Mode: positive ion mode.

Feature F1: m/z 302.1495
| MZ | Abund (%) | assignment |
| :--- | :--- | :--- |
| 159.090 | 100 | C10H11N2+ |
| 132.080 | 61 | C9H10N+ |
| 144.080 | 33 | C10H10N+ |
| 142.064 | 32 | C10H8N+ |
| 130.066 | 31 | C9H8N+ |
| 160.095 | 24 |  |
| 143.120 | 20 |  |
| 114.054 | 19 | C5H8NO2+ |
| 170.061 | 19 |  |
| 115.054 | 18 | C9H7+ |
| 285.122 | 17 | C16H17N2O3+ |
| 203.109 | 16 |  |
| 178.128 | 15 |  |
| 181.072 | 13 | C9H11NO3+• |
| 255.116 | 13 |  |
| 161.107 | 13 | C10H13N2+ |
| 196.105 | 13 |  |
| 116.069 | 13 | C5H10NO2+ |
| 105.069 | 12 | C8H9+ |
| 144.103 | 12 |  |
| 120.081 | 12 | C8H10N+ |
| 129.103 | 12 | C6H13N2O+ |
-> Best ion formula, uncertain: C16H20N3O3+. Likely class: Carboxylic acids and derivatives. It comes off at 195 s.

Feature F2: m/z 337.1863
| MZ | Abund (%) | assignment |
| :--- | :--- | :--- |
| 207.065 | 100 | C11H11O4+ |
| 175.037 | 93 |  |
| 120.079 | 21 | C8H10N+ |
| 208.068 | 20 |  |
| 337.185 | 18 | precursor |
| 110.070 | 15 |  |
| 170.059 | 13 | C11H8NO+ |
| 116.069 | 12 |  |
| 195.102 | 12 | C11H15O3+ |
| 159.093 | 12 |  |
| 132.082 | 11 |  |
| 147.045 | 11 | C9H7O2+ |
| 181.095 | 11 | C9H13N2O2+ |
| 197.128 | 10 | C10H17N2O2+ |
| 95.060 | 10 | C5H7N2+ |
| 208.105 | 10 |  |
| 103.054 | 10 | C8H7+ |
| 189.059 | 10 |  |
| 155.119 | 10 |  |
| 201.121 | 10 | C9H17N2O3+ |
| 130.065 | 9 | C9H8N+ |
| 211.148 | 9 |  |
-> Best ion formula, uncertain: C16H25N4O4+. It comes off at 197 s.

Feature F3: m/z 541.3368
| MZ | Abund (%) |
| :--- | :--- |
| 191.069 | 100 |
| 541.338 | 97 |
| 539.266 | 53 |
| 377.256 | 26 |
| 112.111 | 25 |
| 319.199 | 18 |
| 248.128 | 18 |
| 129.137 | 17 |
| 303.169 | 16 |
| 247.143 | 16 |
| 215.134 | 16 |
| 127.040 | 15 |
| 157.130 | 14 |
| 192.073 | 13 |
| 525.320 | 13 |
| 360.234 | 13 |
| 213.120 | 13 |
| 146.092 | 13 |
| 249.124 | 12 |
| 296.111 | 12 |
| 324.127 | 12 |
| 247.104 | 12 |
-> Low-mass fragments fit 129.137 C7H17N2+, 112.111 C7H14N+. No confident formula. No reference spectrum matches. It comes off at 198 s.

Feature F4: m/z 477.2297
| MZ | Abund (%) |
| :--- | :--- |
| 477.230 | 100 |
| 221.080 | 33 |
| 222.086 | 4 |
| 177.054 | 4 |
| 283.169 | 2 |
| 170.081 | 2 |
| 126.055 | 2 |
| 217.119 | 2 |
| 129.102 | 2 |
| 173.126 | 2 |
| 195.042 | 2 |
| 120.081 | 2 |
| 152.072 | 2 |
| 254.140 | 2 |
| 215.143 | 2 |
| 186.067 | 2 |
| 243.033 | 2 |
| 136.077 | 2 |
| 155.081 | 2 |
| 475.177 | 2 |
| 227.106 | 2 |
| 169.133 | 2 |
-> Low-mass fragments fit 126.055 C6H8NO2+, 120.081 C8H10N+. No confident formula. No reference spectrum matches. It comes off at 198 s.

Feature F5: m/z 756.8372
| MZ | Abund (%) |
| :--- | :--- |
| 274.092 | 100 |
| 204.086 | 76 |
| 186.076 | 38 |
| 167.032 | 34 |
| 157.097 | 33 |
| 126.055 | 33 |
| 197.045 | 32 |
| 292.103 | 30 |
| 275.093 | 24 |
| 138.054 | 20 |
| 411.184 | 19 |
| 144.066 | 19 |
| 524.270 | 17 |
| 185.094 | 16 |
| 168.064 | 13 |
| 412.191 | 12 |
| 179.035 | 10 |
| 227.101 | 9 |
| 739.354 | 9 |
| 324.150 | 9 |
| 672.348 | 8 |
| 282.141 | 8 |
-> Low-mass fragments fit 144.066 C6H10NO3+, 126.055 C6H8NO2+. No confident formula. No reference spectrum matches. It comes off at 200 s.

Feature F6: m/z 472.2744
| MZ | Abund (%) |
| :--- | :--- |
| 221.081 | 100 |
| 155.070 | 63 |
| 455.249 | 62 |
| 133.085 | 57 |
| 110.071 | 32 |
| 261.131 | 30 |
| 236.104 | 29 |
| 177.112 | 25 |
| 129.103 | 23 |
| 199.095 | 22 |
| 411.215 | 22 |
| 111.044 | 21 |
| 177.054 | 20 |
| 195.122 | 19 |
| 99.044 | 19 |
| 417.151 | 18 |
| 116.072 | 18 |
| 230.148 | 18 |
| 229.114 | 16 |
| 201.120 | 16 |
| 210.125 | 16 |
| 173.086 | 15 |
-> Neutral losses: NH3 to 455.249. Low-mass fragments fit 129.103 C6H13N2O+, 99.044 C5H7O2+. Tentative formulas, best first: C24H39N3NaO5+, score 0.08. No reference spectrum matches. It comes off at 200 s.

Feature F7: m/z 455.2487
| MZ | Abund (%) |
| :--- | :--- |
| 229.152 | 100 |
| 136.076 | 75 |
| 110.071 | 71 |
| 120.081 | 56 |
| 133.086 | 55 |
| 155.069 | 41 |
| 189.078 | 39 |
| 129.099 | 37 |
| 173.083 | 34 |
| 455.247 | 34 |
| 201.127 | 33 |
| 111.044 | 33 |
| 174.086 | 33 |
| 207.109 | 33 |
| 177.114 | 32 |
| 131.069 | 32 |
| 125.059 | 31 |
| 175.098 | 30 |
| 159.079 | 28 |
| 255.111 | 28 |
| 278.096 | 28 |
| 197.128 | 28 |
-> Low-mass fragments fit 133.086 C6H13O3+, 120.081 C8H10N+. Often a marker: 133.086 (polyethylene glycol unit), 120.081 (phenylalanine immonium); isomers are possible. No confident formula. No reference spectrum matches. It comes off at 201 s.

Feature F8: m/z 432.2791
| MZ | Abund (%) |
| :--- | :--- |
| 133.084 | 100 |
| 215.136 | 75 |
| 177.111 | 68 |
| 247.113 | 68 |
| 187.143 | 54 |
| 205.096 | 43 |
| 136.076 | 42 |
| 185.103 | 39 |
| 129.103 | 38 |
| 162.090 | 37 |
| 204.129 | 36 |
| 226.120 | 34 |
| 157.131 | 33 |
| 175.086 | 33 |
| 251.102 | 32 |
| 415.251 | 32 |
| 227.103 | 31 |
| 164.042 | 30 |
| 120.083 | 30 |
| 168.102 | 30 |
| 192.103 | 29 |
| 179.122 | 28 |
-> The ion is C18H42NO10+. This scan alone may not settle the call. Some main peaks are unassigned, so the spectrum may be mixed. It comes off at 204 s.

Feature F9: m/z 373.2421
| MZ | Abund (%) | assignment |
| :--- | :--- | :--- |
| 197.127 | 100 | C10H17N2O2+ |
| 215.137 | 70 | C10H19N2O3+ |
| 196.144 | 48 | C10H18N3O+ |
| 214.154 | 39 | C10H20N3O2+ |
| 159.091 | 29 | C10H11N2+ |
| 132.103 | 27 |  |
| 170.116 | 27 |  |
| 130.064 | 24 | C9H8N+ |
| 120.079 | 21 | C8H10N+ |
| 155.082 | 18 |  |
| 245.186 | 16 | C12H25N2O3+ |
| 102.055 | 16 | C4H8NO2+ |
| 141.066 | 15 | C6H9N2O2+ |
| 198.131 | 14 |  |
| 129.064 | 14 | C5H9N2O2+ |
| 152.106 | 13 | C9H14NO+ |
| 139.087 | 13 |  |
| 229.095 | 13 |  |
| 170.058 | 12 |  |
| 170.134 | 12 |  |
| 110.070 | 12 | C5H8N3+ |
| 242.152 | 12 |  |
-> Likely formula C17H32N4O5 ([M+H]+, ion C17H33N4O5+). It comes off at 205 s.

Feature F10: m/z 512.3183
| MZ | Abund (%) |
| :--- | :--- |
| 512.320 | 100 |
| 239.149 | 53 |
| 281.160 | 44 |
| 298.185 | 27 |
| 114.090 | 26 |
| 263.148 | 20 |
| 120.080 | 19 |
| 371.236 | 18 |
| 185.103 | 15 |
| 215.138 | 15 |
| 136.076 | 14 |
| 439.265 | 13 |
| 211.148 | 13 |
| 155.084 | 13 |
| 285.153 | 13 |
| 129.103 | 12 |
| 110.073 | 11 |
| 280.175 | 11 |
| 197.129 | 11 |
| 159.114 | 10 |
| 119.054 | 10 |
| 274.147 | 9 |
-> Low-mass fragments fit 136.076 C8H10NO+, 129.103 C6H13N2O+, 120.080 C8H10N+. Often a marker: 136.076 (tyrosine immonium), 120.080 (phenylalanine immonium); isomers are possible. No confident formula. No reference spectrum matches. It comes off at 206 s.

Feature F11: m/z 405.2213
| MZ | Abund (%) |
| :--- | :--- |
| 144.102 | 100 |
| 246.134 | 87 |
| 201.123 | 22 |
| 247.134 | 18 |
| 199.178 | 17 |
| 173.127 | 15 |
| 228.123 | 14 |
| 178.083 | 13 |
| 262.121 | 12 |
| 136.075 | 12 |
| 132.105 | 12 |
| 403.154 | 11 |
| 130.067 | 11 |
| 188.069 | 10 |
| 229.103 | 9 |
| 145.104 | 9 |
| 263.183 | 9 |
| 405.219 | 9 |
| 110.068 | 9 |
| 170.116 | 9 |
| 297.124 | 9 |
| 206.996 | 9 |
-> Low-mass fragments fit 144.102 C7H14NO2+. No confident formula. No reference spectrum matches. It comes off at 206 s.

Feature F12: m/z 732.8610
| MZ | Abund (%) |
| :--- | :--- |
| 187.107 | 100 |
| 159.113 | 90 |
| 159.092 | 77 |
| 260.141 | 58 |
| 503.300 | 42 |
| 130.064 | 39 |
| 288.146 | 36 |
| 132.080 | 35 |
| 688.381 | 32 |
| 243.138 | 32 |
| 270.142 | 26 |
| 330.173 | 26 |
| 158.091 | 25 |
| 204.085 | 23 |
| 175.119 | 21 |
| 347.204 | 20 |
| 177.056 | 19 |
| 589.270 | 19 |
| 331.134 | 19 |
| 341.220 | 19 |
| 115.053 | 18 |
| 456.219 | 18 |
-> Low-mass fragments fit 132.080 C9H10N+, 130.064 C9H8N+. Often a marker: 130.064 (indole methylene); isomers are possible. No confident formula. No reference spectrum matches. It comes off at 207 s.

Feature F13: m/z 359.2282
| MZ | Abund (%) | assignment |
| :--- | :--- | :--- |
| 200.139 | 100 | C9H18N3O2+ |
| 141.100 | 80 |  |
| 201.122 | 78 | C9H17N2O3+ |
| 155.118 | 76 | C8H15N2O+ |
| 183.113 | 63 | C9H15N2O2+ |
| 138.092 | 37 | C8H12NO+ |
| 166.085 | 26 |  |
| 120.080 | 24 | C8H10N+ |
| 132.080 | 24 | C9H10N+ |
| 228.159 | 20 | C12H22NO3+ |
| 110.070 | 18 | C5H8N3+ |
| 98.023 | 18 | C4H4NO2+ |
| 147.112 | 17 | C6H15N2O2+ |
| 156.104 | 15 |  |
| 228.133 | 15 | C10H18N3O3+ |
| 159.086 | 15 | C5H11N4O2+ |
| 153.091 | 14 | C9H13O2+ |
| 170.064 | 13 |  |
| 174.129 | 13 |  |
| 325.173 | 12 |  |
| 249.123 | 12 | C13H17N2O3+ |
| 171.111 | 12 |  |
-> Tentatively Asn-Ile-Leu, CCC(C)C(NC(=O)C(N)CC(N)=O)C(=O)NC(CC(C)C)C(=O)O or a related isomer (C16H30N4O5, [M+H]+). Likely class: Polypeptides. It comes off at 210 s.

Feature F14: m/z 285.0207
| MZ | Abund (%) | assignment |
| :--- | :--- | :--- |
| 108.044 | 100 | C6H6NO+ |
| 156.011 | 88 | C6H6NO2S+ |
| 92.049 | 19 | C6H6N+ |
| 130.016 | 12 | C4H5ClN3+ |
| 157.014 | 12 |  |
| 109.048 | 7 |  |
| 263.069 | 5 |  |
| 132.013 | 5 |  |
-> [M+H]+ of C10H9ClN4O2S, probably Sulfachloropyridazine, Nc1ccc(S(=O)(=O)Nc2ccc(Cl)nn2)cc1. It comes off at 210 s.
Possible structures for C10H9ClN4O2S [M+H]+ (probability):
  Sulfachloropyridazine, Nc1ccc(S(=O)(=O)Nc2ccc(Cl)nn2)cc1 (88%)
  Sulfaclozine, Nc1ccc(S(=O)(=O)Nc2cncc(Cl)n2)cc1 (4%)
  none of these (8%)

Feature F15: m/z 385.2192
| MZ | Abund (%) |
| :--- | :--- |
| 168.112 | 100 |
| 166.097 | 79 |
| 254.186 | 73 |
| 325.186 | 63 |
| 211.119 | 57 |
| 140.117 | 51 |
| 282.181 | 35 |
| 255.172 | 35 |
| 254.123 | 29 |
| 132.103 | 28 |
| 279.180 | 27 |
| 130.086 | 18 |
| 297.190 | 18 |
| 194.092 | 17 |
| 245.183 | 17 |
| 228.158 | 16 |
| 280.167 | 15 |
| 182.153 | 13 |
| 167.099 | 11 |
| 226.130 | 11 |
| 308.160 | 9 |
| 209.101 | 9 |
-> No confident formula. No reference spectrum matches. It comes off at 211 s.

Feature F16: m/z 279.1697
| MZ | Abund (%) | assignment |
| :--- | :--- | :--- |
| 120.080 | 100 | C8H10N+ |
| 149.023 | 31 | C8H5O3+ |
| 103.055 | 23 |  |
| 177.052 | 14 |  |
| 261.130 | 13 |  |
| 160.110 | 13 |  |
| 188.070 | 13 |  |
| 93.074 | 12 |  |
| 232.094 | 12 |  |
| 129.069 | 11 | C10H9+ |
| 117.068 | 10 |  |
| 152.960 | 10 |  |
| 169.999 | 10 |  |
| 135.120 | 10 |  |
| 187.037 | 10 |  |
| 221.095 | 10 |  |
| 166.084 | 10 |  |
| 160.075 | 10 | C10H10NO+ |
| 219.149 | 10 | C13H19N2O+ |
| 121.081 | 9 |  |
| 146.061 | 9 |  |
| 250.140 | 9 |  |
-> Likely formula C15H22N2O3 ([M+H]+, ion C15H23N2O3+). Likely class: Carboxylic acids and derivatives. It comes off at 211 s.

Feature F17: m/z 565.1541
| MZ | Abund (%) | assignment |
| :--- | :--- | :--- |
| 379.081 | 100 |  |
| 409.091 | 77 |  |
| 391.081 | 63 |  |
| 325.069 | 58 | C18H13O6+ |
| 349.071 | 56 |  |
| 511.123 | 52 | C26H23O11+ |
| 156.011 | 48 |  |
| 427.100 | 47 | C22H19O9+ |
| 295.058 | 44 | C17H11O5+ |
| 433.090 | 44 | C24H17O8+ |
| 337.070 | 43 | C19H13O6+ |
| 410.095 | 43 | C22H18O8+• |
| 529.133 | 38 | C26H25O12+ |
| 307.059 | 38 | C18H11O5+ |
| 380.084 | 37 |  |
| 285.021 | 32 |  |
| 445.093 | 27 |  |
| 403.081 | 27 | C23H15O7+ |
| 451.102 | 27 | C24H19O9+ |
| 439.099 | 26 | C23H19O9+ |
| 397.091 | 26 | C21H17O8+ |
| 361.070 | 25 |  |
-> The ion is C26H29O14+. Likely class: Flavonoids. It comes off at 213 s.

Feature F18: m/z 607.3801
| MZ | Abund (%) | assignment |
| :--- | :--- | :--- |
| 213.122 | 100 | C10H17N2O3+ |
| 296.195 | 95 | C15H26N3O3+ |
| 197.128 | 92 | C10H17N2O2+ |
| 395.262 | 52 |  |
| 169.134 | 51 | C9H17N2O+ |
| 297.201 | 21 |  |
| 198.131 | 18 |  |
| 367.268 | 15 |  |
| 229.154 | 12 | C11H21N2O3+ |
| 171.148 | 12 | C9H19N2O+ |
| 214.126 | 12 |  |
| 129.101 | 10 | C6H13N2O+ |
| 170.135 | 8 |  |
| 492.314 | 8 | C25H42N5O5+ |
| 268.202 | 8 | C14H26N3O2+ |
| 116.070 | 7 | C5H10NO2+ |
| 138.054 | 7 | C7H8NO2+ |
| 294.181 | 7 | C15H24N3O3+ |
| 497.221 | 7 |  |
| 298.202 | 6 |  |
| 156.012 | 6 |  |
| 196.061 | 6 |  |
-> Tentatively CC(C)C(NC(=O)C1CCCN1)C(=O)NC(C(=O)NC(C(=O)N1CCCC1C(=O)N1CCCC1C(=O)O)C(C)C)C(C)C or a related isomer (C30H50N6O7, [M+H]+). Likely class: Polypeptides. It comes off at 214 s.
Possible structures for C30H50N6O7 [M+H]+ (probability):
  CC(C)C(NC(=O)C1CCCN1)C(=O)NC(C(=O)NC(C(=O)N1CCCC1C(=O)N1CCCC1C(=O)O)C(C)C)C(C)C (61%)
  CC(C)C(N)C(=O)N1CCCC1C(=O)NC(C(=O)NC(C(=O)N1CCCC1C(=O)N1CCCC1C(=O)O)C(C)C)C(C)C (in silico) (4%)
  none of these (35%)

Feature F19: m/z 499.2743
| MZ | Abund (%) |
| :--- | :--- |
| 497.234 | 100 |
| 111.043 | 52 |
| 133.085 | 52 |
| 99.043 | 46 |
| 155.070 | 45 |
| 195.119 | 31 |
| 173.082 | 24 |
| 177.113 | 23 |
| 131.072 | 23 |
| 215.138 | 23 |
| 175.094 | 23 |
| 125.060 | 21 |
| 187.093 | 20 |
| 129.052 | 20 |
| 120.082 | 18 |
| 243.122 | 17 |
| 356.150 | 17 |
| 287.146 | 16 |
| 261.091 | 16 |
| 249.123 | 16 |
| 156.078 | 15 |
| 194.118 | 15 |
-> Low-mass fragments fit 125.060 C7H9O2+, 120.082 C8H10N+. Often a marker: 120.082 (phenylalanine immonium); isomers are possible. No confident formula. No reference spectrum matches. It comes off at 215 s.

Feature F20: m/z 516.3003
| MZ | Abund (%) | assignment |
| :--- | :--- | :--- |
| 133.085 | 100 | C6H13O3+ |
| 499.272 | 58 | C22H43O12+ |
| 155.070 | 49 | C8H11O3+ |
| 177.112 | 40 | C8H17O4+ |
| 137.059 | 34 | C8H9O2+ |
| 111.044 | 32 | C6H7O2+ |
| 136.075 | 30 |  |
| 120.080 | 28 |  |
| 287.147 | 28 |  |
| 159.091 | 27 |  |
| 217.108 | 24 | C10H17O5+ |
| 243.120 | 22 | C12H19O5+ |
| 157.130 | 22 |  |
| 195.124 | 22 | C11H17NO2+• |
| 302.148 | 21 |  |
| 219.121 | 21 | C10H19O5+ |
| 261.131 | 21 | C12H21O6+ |
| 143.117 | 21 |  |
| 253.116 | 21 |  |
| 455.244 | 20 |  |
| 110.069 | 19 |  |
| 138.092 | 19 |  |
-> Best ion formula, uncertain: C22H46NO12+. This scan alone may not settle the call. It comes off at 216 s.

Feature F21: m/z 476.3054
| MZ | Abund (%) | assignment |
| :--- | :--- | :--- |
| 133.086 | 100 | C6H13O3+ |
| 177.111 | 69 | C8H17O4+ |
| 221.079 | 47 | C12H13O4+ |
| 459.280 | 19 | C20H43O11+ |
| 134.091 | 18 |  |
| 136.074 | 15 |  |
| 221.136 | 14 |  |
| 138.053 | 14 |  |
| 120.080 | 12 |  |
| 129.103 | 9 |  |
| 217.119 | 9 |  |
| 198.090 | 8 | C13H12NO+ |
| 460.280 | 8 |  |
| 415.251 | 8 | C18H39O10+ |
| 265.159 | 7 |  |
| 187.074 | 7 | C12H11O2+ |
| 214.120 | 7 |  |
| 239.145 | 7 |  |
| 264.124 | 7 |  |
| 205.095 | 6 |  |
| 259.109 | 6 |  |
| 117.036 | 6 |  |
-> [M+NH4]+ of C20H42O11, probably decaethylene glycol, OCCOCCOCCOCCOCCOCCOCCOCCOCCOCCO. It comes off at 216 s.
Possible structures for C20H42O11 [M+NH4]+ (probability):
  decaethylene glycol, OCCOCCOCCOCCOCCOCCOCCOCCOCCOCCO (81%)
  none of these (19%)

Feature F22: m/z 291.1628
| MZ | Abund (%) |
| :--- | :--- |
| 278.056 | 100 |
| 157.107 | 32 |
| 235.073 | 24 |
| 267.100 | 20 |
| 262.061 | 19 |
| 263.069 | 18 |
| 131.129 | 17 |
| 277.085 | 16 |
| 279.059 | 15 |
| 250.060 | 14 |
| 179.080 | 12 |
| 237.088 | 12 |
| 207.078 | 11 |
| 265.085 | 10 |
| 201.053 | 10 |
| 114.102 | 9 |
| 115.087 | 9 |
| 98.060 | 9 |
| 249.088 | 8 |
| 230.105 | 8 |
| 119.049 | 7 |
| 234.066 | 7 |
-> Low-mass fragments fit 131.129 C5H15N4+. No confident formula. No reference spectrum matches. It comes off at 219 s.

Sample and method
Listed for the study as a whole: Homo sapiens, Rattus norvegicus
Instrument: maXis
Preparation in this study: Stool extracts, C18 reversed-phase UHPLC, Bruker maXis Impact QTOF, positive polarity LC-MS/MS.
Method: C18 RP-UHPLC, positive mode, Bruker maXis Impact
Material: stool
Data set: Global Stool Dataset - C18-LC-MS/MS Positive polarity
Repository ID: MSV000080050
